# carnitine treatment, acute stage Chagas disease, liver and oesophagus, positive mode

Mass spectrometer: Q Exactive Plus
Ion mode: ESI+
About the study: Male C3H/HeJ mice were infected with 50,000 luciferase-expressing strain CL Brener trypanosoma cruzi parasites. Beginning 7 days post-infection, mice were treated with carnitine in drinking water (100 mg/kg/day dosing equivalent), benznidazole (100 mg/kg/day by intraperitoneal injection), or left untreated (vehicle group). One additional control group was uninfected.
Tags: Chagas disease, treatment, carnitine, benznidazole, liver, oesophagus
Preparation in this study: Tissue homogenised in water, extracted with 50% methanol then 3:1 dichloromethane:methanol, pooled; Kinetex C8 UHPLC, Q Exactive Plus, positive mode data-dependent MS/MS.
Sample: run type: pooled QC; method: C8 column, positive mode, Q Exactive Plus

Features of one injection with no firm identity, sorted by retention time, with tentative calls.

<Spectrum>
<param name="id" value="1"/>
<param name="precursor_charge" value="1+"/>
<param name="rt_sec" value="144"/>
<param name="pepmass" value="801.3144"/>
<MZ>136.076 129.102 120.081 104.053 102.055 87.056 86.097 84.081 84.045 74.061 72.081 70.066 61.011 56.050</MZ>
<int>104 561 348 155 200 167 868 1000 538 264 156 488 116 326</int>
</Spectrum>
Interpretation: Low-mass fragments fit 136.076 C8H10NO+, 129.102 C6H13N2O+, 120.081 C8H10N+, 102.055 C4H8NO2+, 87.056 C3H7N2O+, 86.097 C5H12N+, 84.081 C5H10N+, 84.045 C4H6NO+, 74.061 C3H8NO+, 72.081 C4H10N+, 70.066 C4H8N+, 56.050 C3H6N+. No formula scored well. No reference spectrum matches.

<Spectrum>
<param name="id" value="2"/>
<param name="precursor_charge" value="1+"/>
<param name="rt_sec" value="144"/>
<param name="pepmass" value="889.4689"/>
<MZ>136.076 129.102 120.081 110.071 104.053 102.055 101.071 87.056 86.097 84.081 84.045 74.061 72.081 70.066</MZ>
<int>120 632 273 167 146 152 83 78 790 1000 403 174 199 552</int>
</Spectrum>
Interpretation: Low-mass fragments fit 136.076 C8H10NO+, 129.102 C6H13N2O+, 120.081 C8H10N+, 110.071 C5H8N3+, 102.055 C4H8NO2+, 101.071 C4H9N2O+, 87.056 C3H7N2O+, 86.097 C5H12N+, 84.081 C5H10N+, 84.045 C4H6NO+, 74.061 C3H8NO+, 72.081 C4H10N+, 70.066 C4H8N+. No formula scored well. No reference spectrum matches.

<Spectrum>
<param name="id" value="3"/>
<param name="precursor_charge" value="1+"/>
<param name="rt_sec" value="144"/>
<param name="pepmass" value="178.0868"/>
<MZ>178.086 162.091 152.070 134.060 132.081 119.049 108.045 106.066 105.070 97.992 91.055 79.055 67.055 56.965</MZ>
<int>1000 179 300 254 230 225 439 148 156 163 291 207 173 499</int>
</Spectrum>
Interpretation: Neutral losses: CH2O2 to 132.081. Low-mass fragments fit 132.081 C9H10N+, 108.045 C6H6NO+, 106.066 C7H8N+, 105.070 C8H9+, 91.055 C7H7+, 79.055 C6H7+, 67.055 C5H7+. No formula scored well. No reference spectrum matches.

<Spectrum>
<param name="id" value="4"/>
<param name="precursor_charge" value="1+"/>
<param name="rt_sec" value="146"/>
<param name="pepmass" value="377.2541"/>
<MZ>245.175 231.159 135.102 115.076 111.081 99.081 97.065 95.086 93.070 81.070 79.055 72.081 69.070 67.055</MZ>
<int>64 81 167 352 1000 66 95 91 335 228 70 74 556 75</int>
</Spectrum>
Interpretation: Formula candidates: C20H33N4O3+ 0.57; C19H37O7+ 0.20. The first would be C20H32N4O3 as [M+H]+. Under C20H33N4O3+: peaks explained: 135.102 C6H15O3+, 115.076 C6H11O2+, 111.081 C7H11O+, 99.081 C6H11O+, 97.065 C6H9O+, 95.086 C7H11+, 93.070 C7H9+, 81.070 C6H9+, 79.055 C6H7+, 72.081 C4H10N+, 69.070 C5H9+, 67.055 C5H7+. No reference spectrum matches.

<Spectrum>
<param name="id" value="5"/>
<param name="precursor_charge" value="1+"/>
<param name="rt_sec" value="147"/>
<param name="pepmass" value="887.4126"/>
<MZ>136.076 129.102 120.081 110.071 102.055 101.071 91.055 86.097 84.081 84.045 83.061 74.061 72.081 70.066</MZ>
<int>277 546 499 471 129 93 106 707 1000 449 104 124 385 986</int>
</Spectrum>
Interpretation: Low-mass fragments fit 136.076 C8H10NO+, 129.102 C6H13N2O+, 120.081 C8H10N+, 110.071 C5H8N3+, 102.055 C4H8NO2+, 101.071 C4H9N2O+, 91.055 C7H7+, 86.097 C5H12N+, 84.081 C5H10N+, 84.045 C4H6NO+, 83.061 C4H7N2+, 74.061 C3H8NO+, 72.081 C4H10N+, 70.066 C4H8N+. No formula scored well. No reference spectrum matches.

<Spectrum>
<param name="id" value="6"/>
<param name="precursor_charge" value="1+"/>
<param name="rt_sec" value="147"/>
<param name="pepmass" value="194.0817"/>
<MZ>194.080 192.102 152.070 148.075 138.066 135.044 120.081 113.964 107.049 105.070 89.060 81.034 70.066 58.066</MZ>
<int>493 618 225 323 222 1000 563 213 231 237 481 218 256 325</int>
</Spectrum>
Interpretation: Likely formula C10H11NO3 ([M+H]+, ion C10H12NO3+). (p = 0.75).
Assigned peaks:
  m/z 194.080 C10H12NO3+ (precursor)
  m/z 152.070 C8H10NO2+ loss of C2H2O
  m/z 148.075 C9H10NO+ loss of CH2O2
  m/z 135.044 C8H7O2+ loss of C2H5NO
  m/z 120.081 C8H10N+ loss of C2H2O3
  m/z 107.049 C7H7O+ loss of C3H5NO2
  m/z 105.070 C8H9+ loss of C2H3NO3
  m/z 89.060 C4H9O2+
  m/z 81.034 C5H5O+
  m/z 70.066 C4H8N+
  m/z 58.066 C3H8N+

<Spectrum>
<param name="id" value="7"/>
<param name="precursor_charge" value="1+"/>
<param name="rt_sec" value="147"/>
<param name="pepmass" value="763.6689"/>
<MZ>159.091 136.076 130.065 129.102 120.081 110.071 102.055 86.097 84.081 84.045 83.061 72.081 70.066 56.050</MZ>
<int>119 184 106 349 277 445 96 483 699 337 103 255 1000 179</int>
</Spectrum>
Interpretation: Low-mass fragments fit 136.076 C8H10NO+, 130.065 C9H8N+, 129.102 C6H13N2O+, 120.081 C8H10N+, 110.071 C5H8N3+, 102.055 C4H8NO2+, 86.097 C5H12N+, 84.081 C5H10N+, 84.045 C4H6NO+, 83.061 C4H7N2+, 72.081 C4H10N+, 70.066 C4H8N+, 56.050 C3H6N+. No formula scored well. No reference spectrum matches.

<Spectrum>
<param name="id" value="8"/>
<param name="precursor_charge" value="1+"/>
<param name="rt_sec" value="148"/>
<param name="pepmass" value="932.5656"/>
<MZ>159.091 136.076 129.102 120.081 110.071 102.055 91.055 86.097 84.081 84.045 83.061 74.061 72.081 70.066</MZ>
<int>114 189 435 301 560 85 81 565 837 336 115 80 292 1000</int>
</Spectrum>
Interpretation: Low-mass fragments fit 136.076 C8H10NO+, 129.102 C6H13N2O+, 120.081 C8H10N+, 110.071 C5H8N3+, 102.055 C4H8NO2+, 91.055 C7H7+, 86.097 C5H12N+, 84.081 C5H10N+, 84.045 C4H6NO+, 83.061 C4H7N2+, 74.061 C3H8NO+, 72.081 C4H10N+, 70.066 C4H8N+. No formula scored well. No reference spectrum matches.
